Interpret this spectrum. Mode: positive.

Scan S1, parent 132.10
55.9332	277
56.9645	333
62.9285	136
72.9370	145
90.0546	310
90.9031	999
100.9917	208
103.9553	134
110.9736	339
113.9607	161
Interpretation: By mass alone: 90.0546 C3H8NO2+. It comes off at 96 s.

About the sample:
Sample origin: Mus musculus
Mass spectrometer: ABI Sciex 5600 TripleTOF
Study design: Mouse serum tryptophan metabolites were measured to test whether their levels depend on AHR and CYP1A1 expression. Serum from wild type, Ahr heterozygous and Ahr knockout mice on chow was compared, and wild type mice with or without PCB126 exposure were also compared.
Genotype: wild type
Material: serum
Treatment: untreated control
Sample: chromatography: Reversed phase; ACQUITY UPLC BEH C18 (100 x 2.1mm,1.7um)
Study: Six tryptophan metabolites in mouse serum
